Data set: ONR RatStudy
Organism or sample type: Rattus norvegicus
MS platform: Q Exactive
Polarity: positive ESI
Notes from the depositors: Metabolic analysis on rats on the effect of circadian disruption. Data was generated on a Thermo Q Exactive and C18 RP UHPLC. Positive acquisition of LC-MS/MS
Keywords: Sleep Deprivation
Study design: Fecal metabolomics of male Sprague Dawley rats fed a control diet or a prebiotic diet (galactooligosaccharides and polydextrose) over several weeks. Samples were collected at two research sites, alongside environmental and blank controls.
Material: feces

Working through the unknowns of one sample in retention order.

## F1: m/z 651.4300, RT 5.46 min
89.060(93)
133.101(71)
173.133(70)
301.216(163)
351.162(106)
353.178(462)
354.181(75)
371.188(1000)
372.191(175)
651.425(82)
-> By mass alone: 173.133 C13H17+, 89.060 C4H9O2+.

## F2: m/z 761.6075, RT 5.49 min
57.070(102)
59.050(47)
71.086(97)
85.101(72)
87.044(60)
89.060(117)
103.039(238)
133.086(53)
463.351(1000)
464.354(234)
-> By mass alone: 103.039 C4H7O3+, 89.060 C4H9O2+, 87.044 C4H7O2+, 85.101 C6H13+, 71.086 C5H11+, 57.070 C4H9+.

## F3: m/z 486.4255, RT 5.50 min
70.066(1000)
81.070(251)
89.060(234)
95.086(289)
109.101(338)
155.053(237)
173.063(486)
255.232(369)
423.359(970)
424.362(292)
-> By mass alone: 109.101 C8H13+, 95.086 C7H11+, 89.060 C4H9O2+, 81.070 C6H9+, 70.066 C4H8N+. Often a marker: 89.060 (polyethylene glycol unit), 70.066 (proline immonium); isomers are possible.

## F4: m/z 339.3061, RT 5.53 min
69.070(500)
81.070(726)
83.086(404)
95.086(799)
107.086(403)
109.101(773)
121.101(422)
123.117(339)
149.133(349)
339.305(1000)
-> Tentative composition C25H39+. (p = 0.58).
Structure candidates for C25H42O2 [M+H-2H2O]+, most likely first: CC(=CCCC(C)C1CCC2(C)CC3(O)C(C)CCC3C(C)=CCC12)CO, p=0.11 | CC(=CCCC(C)C1(O)CCC(C)=CCC=C(C)CCC=C(C)CC1)CO, p=0.04 | something else, p=0.85
Assigned peaks: 69.070 = C5H9+ | 81.070 = C6H9+ | 83.086 = C6H11+ | 95.086 = C7H11+ | 107.086 = C8H11+ | 109.101 = C8H13+ | 123.117 = C9H15+ | 149.133 = C11H17+ | 339.305 = precursor

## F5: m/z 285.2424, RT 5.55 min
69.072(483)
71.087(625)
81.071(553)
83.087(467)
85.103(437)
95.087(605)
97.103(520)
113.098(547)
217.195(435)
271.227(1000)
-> The ion is C17H33O3+. This scan alone may not settle the call.

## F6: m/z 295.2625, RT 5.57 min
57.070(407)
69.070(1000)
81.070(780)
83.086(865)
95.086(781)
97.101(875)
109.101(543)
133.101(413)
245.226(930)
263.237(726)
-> Tentatively the lipid FA 18:1;O methyl ester (C19H36O3, [M+H-H2O]+). (p = 0.66).
Assigned peaks: 57.070 = C4H9+ | 69.070 = C5H9+ | 81.070 = C6H9+ | 83.086 = C6H11+ | 95.086 = C7H11+ | 97.101 = C7H13+ | 109.101 = C8H13+ | 245.226 = C18H29+ (CH6O2 lost) | 263.237 = C18H31O+ (CH4O lost)

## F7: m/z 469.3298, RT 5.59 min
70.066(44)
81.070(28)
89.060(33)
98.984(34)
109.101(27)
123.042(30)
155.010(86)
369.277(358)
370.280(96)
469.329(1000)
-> By mass alone: 109.101 C8H13+, 89.060 C4H9O2+, 81.070 C6H9+, 70.066 C4H8N+.

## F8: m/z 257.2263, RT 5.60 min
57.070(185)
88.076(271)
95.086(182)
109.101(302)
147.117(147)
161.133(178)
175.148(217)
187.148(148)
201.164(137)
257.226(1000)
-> The ion is C19H29+. This scan alone may not settle the call. (p = 0.97).
Assigned peaks: 57.070 = C4H9+ | 95.086 = C7H11+ | 109.101 = C8H13+ | 147.117 = C11H15+ | 161.133 = C12H17+ (C7H12 lost) | 175.148 = C13H19+ (C6H10 lost) | 187.148 = C14H19+ (C5H10 lost) | 201.164 = C15H21+ (C4H8 lost) | 257.226 = precursor

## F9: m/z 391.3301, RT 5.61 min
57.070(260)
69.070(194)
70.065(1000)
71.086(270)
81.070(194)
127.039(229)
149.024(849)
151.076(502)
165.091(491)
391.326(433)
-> By mass alone: 81.070 C6H9+, 71.086 C5H11+, 70.065 C4H8N+, 69.070 C5H9+, 57.070 C4H9+. Often a marker: 70.065 (proline immonium); isomers are possible.

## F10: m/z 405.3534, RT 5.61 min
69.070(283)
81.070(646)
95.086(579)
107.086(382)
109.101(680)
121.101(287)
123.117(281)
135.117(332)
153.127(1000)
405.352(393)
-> The ion is C30H45+. This scan alone may not settle the call. (p = 0.93).
Assigned peaks: 69.070 = C5H9+ | 81.070 = C6H9+ | 95.086 = C7H11+ | 107.086 = C8H11+ | 109.101 = C8H13+ | 123.117 = C9H15+ | 135.117 = C10H15+ | 405.352 = precursor

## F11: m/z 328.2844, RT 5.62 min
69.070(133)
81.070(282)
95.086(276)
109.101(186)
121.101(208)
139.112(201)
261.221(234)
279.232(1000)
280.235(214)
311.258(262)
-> Tentatively the lipid FA 18:2;O methyl ester (C19H34O3, [M+NH4]+). (p = 0.58).
Assigned peaks: 69.070 = C5H9+ | 81.070 = C6H9+ | 95.086 = C7H11+ | 109.101 = C8H13+ | 139.112 = C9H15O+ | 261.221 = C18H29O+ (CH9NO2 lost) | 279.232 = C18H31O2+ (CH7NO lost) | 311.258 = C19H35O3+ (NH3 lost)

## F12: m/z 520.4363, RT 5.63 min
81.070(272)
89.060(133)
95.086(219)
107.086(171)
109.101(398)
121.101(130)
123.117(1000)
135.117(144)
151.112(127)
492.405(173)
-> Ion C32H58NO4+, likely [M+NH4]+ of C32H54O4; structure open. (p = 0.74).
Assigned peaks: 81.070 = C6H9+ | 95.086 = C7H11+ | 107.086 = C8H11+ | 109.101 = C8H13+ | 123.117 = C9H15+ | 135.117 = C10H15+ | 151.112 = C10H15O+ | 492.405 = C30H54NO4+ (C2H4 lost)

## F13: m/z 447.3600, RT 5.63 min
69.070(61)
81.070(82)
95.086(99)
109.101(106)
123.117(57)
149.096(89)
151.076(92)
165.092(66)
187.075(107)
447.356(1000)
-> Tentative formulas, best first: C27H47N2O3+ 0.20; C25H52O4P+ 0.10. By mass alone: 123.117 C9H15+, 109.101 C8H13+, 95.086 C7H11+, 81.070 C6H9+, 69.070 C5H9+.

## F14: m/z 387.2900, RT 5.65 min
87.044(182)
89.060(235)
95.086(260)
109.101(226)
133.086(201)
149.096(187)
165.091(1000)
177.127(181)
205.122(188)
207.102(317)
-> The ion is C25H39O3+. This scan alone may not settle the call. (p = 0.95).
Assigned peaks: 87.044 = C4H7O2+ | 95.086 = C7H11+ | 109.101 = C8H13+ | 149.096 = C10H13O+ | 165.091 = C10H13O2+ | 177.127 = C12H17O+ | 205.122 = C13H17O2+ | 207.102 = C12H15O3+

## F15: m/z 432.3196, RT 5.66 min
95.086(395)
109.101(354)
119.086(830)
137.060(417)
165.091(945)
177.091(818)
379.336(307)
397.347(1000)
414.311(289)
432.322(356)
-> Tentative composition C27H43O4+. The selected precursor is its M+1 isotope peak. (p = 0.51)

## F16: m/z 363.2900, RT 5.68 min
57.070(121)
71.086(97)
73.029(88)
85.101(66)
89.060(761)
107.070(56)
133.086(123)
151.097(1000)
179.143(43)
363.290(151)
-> Tentative composition C23H39O3+. This scan alone may not settle the call. (p = 0.90).
Structure candidates for C23H38O3 [M+H]+, most likely first: methyl 11-(3,4-dimethyl-5-pentylfuran-2-yl)undec-10-enoate, CCCCCc1oc(C=CCCCCCCCCC(=O)OC)c(C)c1C, p=0.15 | something else, p=0.85
Assigned peaks: 57.070 = C4H9+ | 71.086 = C5H11+ | 73.029 = C3H5O2+ | 85.101 = C6H13+ | 107.070 = C4H11O3+ | 179.143 = C12H19O+ | 363.290 = precursor

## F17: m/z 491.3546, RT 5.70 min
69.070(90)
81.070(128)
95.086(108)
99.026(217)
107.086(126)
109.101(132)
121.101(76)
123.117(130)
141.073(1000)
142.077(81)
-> Tentative formulas, best first: C30H51O3S+ 0.20. By mass alone: 123.117 C9H15+, 109.101 C8H13+, 107.086 C8H11+, 95.086 C7H11+, 81.070 C6H9+, 69.070 C5H9+.

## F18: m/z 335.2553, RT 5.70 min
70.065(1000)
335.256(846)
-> By mass alone: 70.065 C4H8N+. Often a marker: 70.065 (proline immonium); isomers are possible.

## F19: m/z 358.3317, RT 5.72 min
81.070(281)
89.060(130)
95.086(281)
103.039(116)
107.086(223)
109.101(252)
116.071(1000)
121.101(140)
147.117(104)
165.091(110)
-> Tentative composition C21H44NO3+. (p = 0.76).
Assigned peaks: 81.070 = C6H9+ | 95.086 = C7H11+ | 103.039 = C4H7O3+ | 107.086 = C8H11+ | 109.101 = C8H13+ | 116.071 = C5H10NO2+ | 147.117 = C11H15+

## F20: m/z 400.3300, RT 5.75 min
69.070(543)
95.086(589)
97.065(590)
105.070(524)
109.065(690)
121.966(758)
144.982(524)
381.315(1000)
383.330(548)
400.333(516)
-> By mass alone: 105.070 C8H9+, 95.086 C7H11+, 69.070 C5H9+.

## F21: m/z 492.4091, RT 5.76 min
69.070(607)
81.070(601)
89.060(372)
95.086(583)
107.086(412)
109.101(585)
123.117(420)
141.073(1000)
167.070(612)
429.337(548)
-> By mass alone: 123.117 C9H15+, 109.101 C8H13+, 107.086 C8H11+, 95.086 C7H11+, 89.060 C4H9O2+, 81.070 C6H9+, 69.070 C5H9+. Often a marker: 89.060 (polyethylene glycol unit); isomers are possible.

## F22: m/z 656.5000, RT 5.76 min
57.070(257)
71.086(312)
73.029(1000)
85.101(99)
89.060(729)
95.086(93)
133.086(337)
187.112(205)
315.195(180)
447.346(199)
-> By mass alone: 95.086 C7H11+, 89.060 C4H9O2+, 85.101 C6H13+, 73.029 C3H5O2+, 71.086 C5H11+, 57.070 C4H9+. Often a marker: 89.060 (polyethylene glycol unit); isomers are possible.

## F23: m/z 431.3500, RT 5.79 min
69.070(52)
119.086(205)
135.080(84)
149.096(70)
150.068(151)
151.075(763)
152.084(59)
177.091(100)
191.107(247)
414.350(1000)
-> The ion is C28H47O3+. This scan alone may not settle the call. (p = 0.90).
Assigned peaks: 69.070 = C5H9+ | 119.086 = C9H11+ | 135.080 = C9H11O+ | 149.096 = C10H13O+ | 150.068 = C9H10O2+• | 151.075 = C9H11O2+ | 177.091 = C11H13O2+ | 191.107 = C12H15O2+ | 414.350 = C28H46O2+•

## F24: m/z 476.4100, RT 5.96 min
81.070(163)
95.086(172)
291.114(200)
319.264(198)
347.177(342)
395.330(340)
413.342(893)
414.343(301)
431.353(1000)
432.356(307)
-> Tentative composition C30H54NO3+. (p = 0.88).
Assigned peaks: 81.070 = C6H9+ | 95.086 = C7H11+ | 319.264 = C21H35O2+ | 395.330 = C28H43O+ (C2H11NO2 lost) | 413.342 = C28H45O2+ (C2H9NO lost) | 431.353 = C28H47O3+ (C2H7N lost)

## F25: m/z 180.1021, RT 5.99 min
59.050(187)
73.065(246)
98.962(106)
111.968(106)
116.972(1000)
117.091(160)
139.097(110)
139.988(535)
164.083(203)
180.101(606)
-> Tentative composition C10H14NO2+. Possibly formed in the source. Much of the strong signal is not assigned to this ion.

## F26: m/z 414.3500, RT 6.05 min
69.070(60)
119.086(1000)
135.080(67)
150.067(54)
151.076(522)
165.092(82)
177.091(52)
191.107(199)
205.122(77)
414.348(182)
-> By mass alone: 119.086 C9H11+, 69.070 C5H9+.

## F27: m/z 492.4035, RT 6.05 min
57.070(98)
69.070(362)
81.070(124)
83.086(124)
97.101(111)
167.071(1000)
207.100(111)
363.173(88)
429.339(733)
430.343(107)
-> Ion C30H54NO4+, likely [M+NH4]+ of C30H50O4; structure open. Class: Prenol lipids. (p = 0.85).
Assigned peaks: 57.070 = C4H9+ | 69.070 = C5H9+ | 81.070 = C6H9+ | 83.086 = C6H11+ | 97.101 = C7H13+ | 167.071 = C9H11O3+ | 429.339 = C28H45O3+ (C2H9NO lost)

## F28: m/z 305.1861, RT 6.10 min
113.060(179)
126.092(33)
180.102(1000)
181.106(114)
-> Tentative formulas, best first: C17H25N2O3+ 0.79. Top candidate: [M+H]+ of C17H24N2O3. Under C17H25N2O3+: fragment formulas: 180.102 C10H14NO2+, 113.060 C6H9O2+.

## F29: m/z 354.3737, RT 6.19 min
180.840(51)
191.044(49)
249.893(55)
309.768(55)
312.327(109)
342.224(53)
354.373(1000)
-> Tentative composition C23H48NO+.

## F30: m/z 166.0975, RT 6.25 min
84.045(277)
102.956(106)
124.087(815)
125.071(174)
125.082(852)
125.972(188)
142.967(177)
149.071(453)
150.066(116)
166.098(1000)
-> The ion is C8H12N3O+. (p = 1.00).
Assigned peaks: 84.045 = C4H6NO+ (C4H6N2 lost) | 124.087 = C6H10N3+ (C2H2O lost) | 125.071 = C6H9N2O+ (C2H3N lost) | 149.071 = C8H9N2O+ (NH3 lost) | 150.066 = C7H8N3O+ (CH4 lost) | 166.098 = precursor

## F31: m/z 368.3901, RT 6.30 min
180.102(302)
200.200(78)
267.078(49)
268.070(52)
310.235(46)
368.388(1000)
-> The ion is C24H50NO+. This scan alone may not settle the call.

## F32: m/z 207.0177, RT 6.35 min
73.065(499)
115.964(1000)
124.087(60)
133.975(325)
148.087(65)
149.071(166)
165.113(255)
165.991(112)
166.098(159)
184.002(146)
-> No annotation.

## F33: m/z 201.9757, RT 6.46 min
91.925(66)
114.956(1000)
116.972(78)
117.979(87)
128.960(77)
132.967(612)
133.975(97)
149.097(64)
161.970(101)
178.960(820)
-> Reads as inorganic or metal-containing ion. (p = 0.80)

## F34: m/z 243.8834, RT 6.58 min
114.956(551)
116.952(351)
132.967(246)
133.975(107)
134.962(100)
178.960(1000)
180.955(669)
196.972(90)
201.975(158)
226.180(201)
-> Reads as inorganic or metal-containing ion. (p = 0.80)
